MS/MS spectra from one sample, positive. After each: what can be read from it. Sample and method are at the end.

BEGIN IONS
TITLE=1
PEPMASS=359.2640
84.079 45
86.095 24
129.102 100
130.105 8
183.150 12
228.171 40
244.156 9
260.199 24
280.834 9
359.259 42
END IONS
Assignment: C17H35N4O4+; most likely C17H34N4O4 as [M+H]+. No structure assigned. tR 1.1 min.
Structure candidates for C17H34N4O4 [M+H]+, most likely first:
- Lys-Val-Leu, CC(C)CC(NC(=O)C(NC(=O)C(N)CCCCN)C(C)C)C(=O)O, p=0.11
- Val-Lys-Ile, CCC(C)C(NC(=O)C(CCCCN)NC(=O)C(N)C(C)C)C(=O)O, p=0.07
- Lys-Val-Ile, CCC(C)C(NC(=O)C(NC(=O)C(N)CCCCN)C(C)C)C(=O)O, p=0.07
- Lys-Ile-Val, CCC(C)C(NC(=O)C(N)CCCCN)C(=O)NC(C(=O)O)C(C)C, p=0.06
- none of these, p=0.69

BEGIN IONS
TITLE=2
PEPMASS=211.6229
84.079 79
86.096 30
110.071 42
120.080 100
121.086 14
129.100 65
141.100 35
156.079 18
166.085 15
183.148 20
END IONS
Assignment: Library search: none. No confident formula. tR 0.6 min.

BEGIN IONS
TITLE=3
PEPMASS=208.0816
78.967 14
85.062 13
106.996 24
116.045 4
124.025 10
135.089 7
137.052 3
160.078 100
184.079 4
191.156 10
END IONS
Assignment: Ion formula probably C8H18NOS2+. This spectrum alone may not be enough to confirm it. tR 3.1 min.

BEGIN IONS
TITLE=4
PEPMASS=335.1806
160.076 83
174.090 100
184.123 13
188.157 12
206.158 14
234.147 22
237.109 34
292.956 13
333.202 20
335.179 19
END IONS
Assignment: C15H31N2O2S2+; most likely C15H30N2O2S2 as [M+H]+. No structure assigned. This scan alone may not settle the call. tR 3.5 min.

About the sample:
Source given for the study: Homo sapiens
Instrument: maXis
Strain: Megasphaera sp. DNF00872
Medium: brain heart infusion broth
Setting: anaerobic
Method: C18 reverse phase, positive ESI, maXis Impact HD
Extract: SPE, 100% methanol elution
Material: culture supernatant
Project: HMP cultures full set
